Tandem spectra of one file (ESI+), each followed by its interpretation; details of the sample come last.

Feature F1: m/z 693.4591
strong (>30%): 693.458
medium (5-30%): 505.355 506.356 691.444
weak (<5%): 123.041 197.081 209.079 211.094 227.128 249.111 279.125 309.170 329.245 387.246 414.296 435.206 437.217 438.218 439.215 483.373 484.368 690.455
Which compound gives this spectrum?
Tentative composition C37H66NaO10+. This scan alone may not settle the call. Eluted at 572 s.

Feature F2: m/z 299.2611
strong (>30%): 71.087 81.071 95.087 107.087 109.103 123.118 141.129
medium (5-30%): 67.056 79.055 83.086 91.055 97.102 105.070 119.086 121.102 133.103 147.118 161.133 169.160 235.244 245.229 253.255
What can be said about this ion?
Precursor loses CH2O2 to 253.255, 3 H2O to 245.229, CH2O2 + H2O to 235.244. By mass alone: 83.086 C6H11+. Eluted at 474 s.

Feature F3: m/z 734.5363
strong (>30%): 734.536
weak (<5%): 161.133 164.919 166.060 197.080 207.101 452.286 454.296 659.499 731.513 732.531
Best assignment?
Tentative composition C44H73NNaO6+. Another ion of the same compound would help confirm this. Eluted at 644 s.

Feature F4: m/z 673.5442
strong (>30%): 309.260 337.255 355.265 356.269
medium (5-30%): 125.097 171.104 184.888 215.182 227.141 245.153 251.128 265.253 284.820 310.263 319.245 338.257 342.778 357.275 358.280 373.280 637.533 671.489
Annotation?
Tentative composition C42H73O6+. The call may need more than this one scan. Eluted at 607 s.

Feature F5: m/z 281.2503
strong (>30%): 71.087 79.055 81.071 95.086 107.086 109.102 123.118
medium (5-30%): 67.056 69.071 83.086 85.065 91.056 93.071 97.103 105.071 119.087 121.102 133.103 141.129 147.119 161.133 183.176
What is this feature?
By mass alone: 79.055 C6H7+, 69.071 C5H9+. Eluted at 474 s.

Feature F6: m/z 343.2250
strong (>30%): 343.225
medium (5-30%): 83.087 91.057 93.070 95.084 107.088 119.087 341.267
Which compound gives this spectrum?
The ion is C20H32NaO3+. Another ion of the same compound would help confirm this. Eluted at 479 s.

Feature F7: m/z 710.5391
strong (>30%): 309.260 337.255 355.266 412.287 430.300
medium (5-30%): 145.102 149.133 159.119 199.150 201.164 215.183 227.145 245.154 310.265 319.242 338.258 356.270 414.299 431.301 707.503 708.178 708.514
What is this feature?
By mass alone: 149.133 C11H17+. Eluted at 618 s.

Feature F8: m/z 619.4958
strong (>30%): 321.243 [C20H33O3+]
medium (5-30%): 322.246
Annotation?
Tentative composition C36H68NaO6+. Eluted at 474 s.

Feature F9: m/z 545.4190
strong (>30%): 261.148 [C16H21O3+] 545.416 [precursor]
medium (5-30%): 123.043 [C7H7O2+] 175.128 179.070 [C10H11O3+] 184.889 261.109 262.153 271.121 543.407
Which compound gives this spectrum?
C32H58NaO5+; most likely C32H58O5 as [M+Na]+. No structure assigned. Eluted at 622 s.
Structure candidates for C32H58O5 [M+Na]+, most likely first: 0.04 CCCCCCCCCCCCCCCCCC(=O)OC1CCC(C)C23OC(C)C(CC(O)C12C)C3O (in silico); 0.03 CCCCCCCCCCCCCCCCCC(=O)OC1CCC(O)C2CC(=O)OC(C)CCCCC12 (in silico); 0.03 CCCCCCCCCCCCCCCCCOC1OC2OC3(C)CCC4C(C)CCC(C1C)C24OO3 (in silico); 0.90 not listed

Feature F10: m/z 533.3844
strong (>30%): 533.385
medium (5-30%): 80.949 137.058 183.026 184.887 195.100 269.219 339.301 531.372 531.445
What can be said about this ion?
Tentative composition C30H54NaO6+. This scan alone may not settle the call. Eluted at 580 s.

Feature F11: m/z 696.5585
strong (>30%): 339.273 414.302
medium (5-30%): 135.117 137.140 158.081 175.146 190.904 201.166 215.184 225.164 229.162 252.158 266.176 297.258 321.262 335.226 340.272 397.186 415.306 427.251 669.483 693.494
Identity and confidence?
By mass alone: 135.117 C10H15+. Eluted at 649 s.

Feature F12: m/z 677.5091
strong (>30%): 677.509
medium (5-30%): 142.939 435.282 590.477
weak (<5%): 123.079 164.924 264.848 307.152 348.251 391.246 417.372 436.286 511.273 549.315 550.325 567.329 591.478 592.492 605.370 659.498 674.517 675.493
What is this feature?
The ion is C37H70N2NaO7+. Eluted at 648 s.

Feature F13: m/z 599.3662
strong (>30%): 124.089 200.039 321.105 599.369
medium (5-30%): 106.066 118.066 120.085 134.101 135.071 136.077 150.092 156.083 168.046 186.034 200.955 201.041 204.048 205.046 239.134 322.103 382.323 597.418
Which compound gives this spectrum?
By mass alone: 150.092 C9H12NO+, 118.066 C8H8N+, 106.066 C7H8N+. Eluted at 513 s.

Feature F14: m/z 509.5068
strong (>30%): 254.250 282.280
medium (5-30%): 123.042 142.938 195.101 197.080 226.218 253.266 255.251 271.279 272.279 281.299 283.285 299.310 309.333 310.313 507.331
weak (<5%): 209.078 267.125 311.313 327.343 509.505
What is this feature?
Tentative composition C32H65N2O2+. This scan alone may not settle the call. Eluted at 672 s.

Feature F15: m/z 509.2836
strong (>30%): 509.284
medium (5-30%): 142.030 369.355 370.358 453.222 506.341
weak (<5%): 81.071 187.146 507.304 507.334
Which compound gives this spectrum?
Precursor loses C4H8 to 453.222. By mass alone: 81.071 C6H9+. Eluted at 495 s.

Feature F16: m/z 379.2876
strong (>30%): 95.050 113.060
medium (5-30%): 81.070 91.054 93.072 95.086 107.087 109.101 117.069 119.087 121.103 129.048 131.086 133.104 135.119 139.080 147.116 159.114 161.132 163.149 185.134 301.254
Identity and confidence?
By mass alone: 163.149 C12H19+, 161.132 C12H17+, 113.060 C6H9O2+, 109.101 C8H13+, 95.086 C7H11+, 95.050 C6H7O+, 91.054 C7H7+, 81.070 C6H9+. Candidate ion formulas, none certain: C20H43O4S+ 0.09. Eluted at 509 s.

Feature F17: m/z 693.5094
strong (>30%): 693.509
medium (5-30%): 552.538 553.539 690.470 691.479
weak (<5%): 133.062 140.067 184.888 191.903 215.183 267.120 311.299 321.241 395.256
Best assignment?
Tentative composition C37H74O9P+. Another ion of the same compound would help confirm this. Eluted at 610 s.

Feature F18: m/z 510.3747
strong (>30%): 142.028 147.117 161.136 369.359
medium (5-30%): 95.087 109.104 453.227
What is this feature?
[M+H]+ of C29H52NO4P; probably CC(C)CCCC(C)C1CCC2C3CC=C4CC(OP(=O)(O)OCCN)CCC4(C)C3CCC12C or a near isomer. Eluted at 494 s.

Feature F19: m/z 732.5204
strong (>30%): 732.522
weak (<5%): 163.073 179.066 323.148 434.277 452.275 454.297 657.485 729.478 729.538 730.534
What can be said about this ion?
The ion is C44H71NNaO6+. Another ion of the same compound would help confirm this. Eluted at 618 s.

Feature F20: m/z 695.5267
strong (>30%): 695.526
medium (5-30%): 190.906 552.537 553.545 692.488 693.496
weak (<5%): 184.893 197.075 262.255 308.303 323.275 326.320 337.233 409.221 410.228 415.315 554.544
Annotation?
Reads as inorganic or metal-containing ion. Eluted at 607 s.

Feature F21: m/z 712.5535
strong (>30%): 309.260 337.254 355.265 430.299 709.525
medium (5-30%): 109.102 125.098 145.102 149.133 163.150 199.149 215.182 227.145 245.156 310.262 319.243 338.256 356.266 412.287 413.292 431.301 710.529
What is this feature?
By mass alone: 149.133 C11H17+, 145.102 C11H13+, 109.102 C8H13+. Eluted at 644 s.

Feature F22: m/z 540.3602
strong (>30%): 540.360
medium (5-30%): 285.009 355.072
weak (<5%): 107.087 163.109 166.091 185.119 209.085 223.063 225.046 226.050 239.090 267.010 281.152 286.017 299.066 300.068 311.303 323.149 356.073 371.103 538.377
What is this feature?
Tentative composition C26H54NO8S+. This scan alone may not settle the call. Eluted at 541 s.

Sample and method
Organism or sample type: Homo sapiens
Mass spectrometer: maXis
Preparation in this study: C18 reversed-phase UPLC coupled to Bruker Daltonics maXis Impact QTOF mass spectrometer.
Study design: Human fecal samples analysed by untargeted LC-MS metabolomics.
Material: feces
Method: C18 reversed-phase UPLC, Bruker maXis Impact QTOF
Study: ONR - Human- QTOF
